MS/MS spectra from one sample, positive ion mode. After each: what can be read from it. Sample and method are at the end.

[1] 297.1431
strong (>30%): 297.1446 [C14H21N2O5+ precursor]
medium (5-30%): 70.0654 [C4H8N+] 84.0809 [C5H10N+] 136.0763 [C8H10NO+] 179.0820 [C9H11N2O2+] 192.0294 192.1019 [C11H14NO2+] 234.1125 [C13H16NO3+ (loss of CH5NO2)] 262.0704 279.1377
weak (<5%): 55.0547 [C4H7+] 126.0548 [C6H8NO2+] 130.0863 [C6H12NO2+] 158.0163 163.0883 218.0446 220.8838 244.0585 255.1329 [C12H19N2O4+ (loss of C2H2O)]
-> Likely formula C14H20N2O5 ([M+H]+, ion C14H21N2O5+). Class: Carboxylic acids and derivatives. RT 0.6 min.
Possible structures for C14H20N2O5 [M+H]+ (probability): CC(=O)NC(CCCCn1cc(O)c(=O)cc1C)C(=O)O (in silico): 0.05 | CC(=O)NC(CCCCNCC(=O)c1ccco1)C(=O)O (in silico): 0.05 | none of these: 0.90

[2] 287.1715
strong (>30%): 158.0925 [C6H12N3O2+]
medium (5-30%): 84.0810 [C5H10N+] 87.0442 [C4H7O2+] 102.0548 [C4H8NO2+]
weak (<5%): 72.0811 86.0602 [C4H8NO+] 86.0963 98.0604 112.0759 114.0662 116.0709 129.0658 [C5H9N2O2+] 152.0714 154.0867 206.1185 208.9245 269.1505
-> Ion formula probably C12H23N4O4+. Another ion of the same compound would help confirm this. RT 0.6 min.

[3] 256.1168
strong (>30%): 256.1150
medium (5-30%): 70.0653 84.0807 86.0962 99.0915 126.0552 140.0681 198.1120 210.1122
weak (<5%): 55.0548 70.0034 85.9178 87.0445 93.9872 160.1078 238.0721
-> Precursor loses CH2O2 to 210.1122. Low-mass fragments fit 160.1078 C6H14N3O2+, 126.0552 C6H8NO2+, 99.0915 C5H11N2+, 87.0445 C4H7O2+, 86.0962 C5H12N+, 84.0807 C5H10N+, 70.0653 C4H8N+, 55.0548 C4H7+. Ranked ion formulas (unconfirmed): C12H18NO5+, score 0.29. RT 0.6 min.

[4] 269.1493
strong (>30%): 269.1490 [C13H21N2O4+ precursor]
medium (5-30%): 69.0449 [C3H5N2+] 101.0595 [C5H9O2+] 169.0974 [C8H13N2O2+]
weak (<5%): 55.0545 [C4H7+] 70.0653 [C4H8N+] 83.0492 [C5H7O+] 84.0804 [C5H10N+] 86.0956 [C5H12N+] 101.0987 110.0712 157.0601 [C6H9N2O3+]
-> Ion formula probably C13H21N2O4+. Another ion of the same compound would help confirm this. RT 0.6 min.

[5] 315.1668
strong (>30%): 114.0662 [C4H8N3O+]
medium (5-30%): 84.0810 [C5H10N+] 86.0966 [C5H12N+] 166.0620
weak (<5%): 70.0657 76.9067 130.0851 265.8507 297.1556
-> Likely formula C13H22N4O5 ([M+H]+, ion C13H23N4O5+). RT 0.6 min.

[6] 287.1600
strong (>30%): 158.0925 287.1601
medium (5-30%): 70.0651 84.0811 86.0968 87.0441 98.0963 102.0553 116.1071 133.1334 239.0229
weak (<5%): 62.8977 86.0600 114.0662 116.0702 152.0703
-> Ion formula probably C13H23N2O5+. This scan alone may not settle the call. RT 0.6 min.

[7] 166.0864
strong (>30%): 120.0808 [C8H10N+ (loss of CH2O2)]
medium (5-30%): 84.9598 142.9669 166.0865 [C9H12NO2+ precursor]
weak (<5%): 102.9705 103.0544 [C8H7+ (loss of CH5NO2)] 121.0844 131.0496 138.0914 148.1121
-> Likely formula C9H11NO2 ([M+H]+, ion C9H12NO2+). This scan alone may not settle the call. RT 0.6 min.
Possible structures for C9H11NO2 [M+H]+ (probability): Phenylalanine, NC(Cc1ccccc1)C(=O)O: 0.29 | none of these: 0.71

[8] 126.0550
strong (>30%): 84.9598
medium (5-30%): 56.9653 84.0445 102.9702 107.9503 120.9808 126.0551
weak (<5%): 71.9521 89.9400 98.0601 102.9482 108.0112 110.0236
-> Ion formula C6H8NO2+; adduct and structure open. This scan alone may not settle the call. Some main peaks are unassigned, so the spectrum may be mixed. RT 0.7 min.

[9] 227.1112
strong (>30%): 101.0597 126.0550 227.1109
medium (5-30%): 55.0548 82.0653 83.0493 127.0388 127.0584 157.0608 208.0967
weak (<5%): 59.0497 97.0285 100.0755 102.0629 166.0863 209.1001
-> Likely formula C11H15NO4 ([M+H]+, ion C11H16NO4+). The selected precursor is its M+1 isotope peak. RT 0.7 min.

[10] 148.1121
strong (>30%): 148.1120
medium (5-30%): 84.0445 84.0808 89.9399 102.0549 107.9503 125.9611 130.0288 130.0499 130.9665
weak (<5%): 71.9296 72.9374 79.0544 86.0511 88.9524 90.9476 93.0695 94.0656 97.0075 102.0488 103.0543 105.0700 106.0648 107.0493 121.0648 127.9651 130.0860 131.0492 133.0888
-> Ion formula probably C10H14N+. Another ion of the same compound would help confirm this. RT 0.7 min.

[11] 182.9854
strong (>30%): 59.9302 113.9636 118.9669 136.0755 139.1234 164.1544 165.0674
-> Likely inorganic or metal-containing ion. This scan alone may not settle the call. RT 0.7 min.

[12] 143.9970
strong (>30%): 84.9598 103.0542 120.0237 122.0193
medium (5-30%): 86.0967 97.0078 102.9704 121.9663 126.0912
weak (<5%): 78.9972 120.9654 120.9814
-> Likely inorganic or metal-containing ion. This scan alone may not settle the call. RT 0.7 min.

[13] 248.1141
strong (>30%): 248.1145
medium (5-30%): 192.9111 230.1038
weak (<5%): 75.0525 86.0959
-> Ion formula probably C11H14N5O2+. This scan alone may not settle the call. RT 0.7 min.

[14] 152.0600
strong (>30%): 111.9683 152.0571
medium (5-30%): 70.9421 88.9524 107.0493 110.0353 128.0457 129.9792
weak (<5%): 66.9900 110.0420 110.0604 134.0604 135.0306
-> Low-mass fragments fit 110.0604 C6H8NO+, 107.0493 C7H7O+. RT 0.7 min.

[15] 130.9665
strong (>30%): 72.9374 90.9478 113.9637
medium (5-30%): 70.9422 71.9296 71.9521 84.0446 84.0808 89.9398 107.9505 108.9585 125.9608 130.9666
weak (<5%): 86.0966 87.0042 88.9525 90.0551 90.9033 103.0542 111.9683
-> Likely inorganic or metal-containing ion. RT 0.8 min.

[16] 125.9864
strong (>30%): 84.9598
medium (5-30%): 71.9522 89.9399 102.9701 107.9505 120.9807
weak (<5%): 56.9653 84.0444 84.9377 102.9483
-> Likely inorganic or metal-containing ion. RT 0.8 min.

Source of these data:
Species: Rattus
Acquired on: Q Exactive
Study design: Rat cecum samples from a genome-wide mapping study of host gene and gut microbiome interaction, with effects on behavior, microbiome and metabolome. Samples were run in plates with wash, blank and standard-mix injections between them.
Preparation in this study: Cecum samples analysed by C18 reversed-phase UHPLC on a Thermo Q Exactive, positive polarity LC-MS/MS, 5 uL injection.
Material: cecum
Method: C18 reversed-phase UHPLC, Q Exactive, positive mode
Dataset: SEED - Rat Cecum
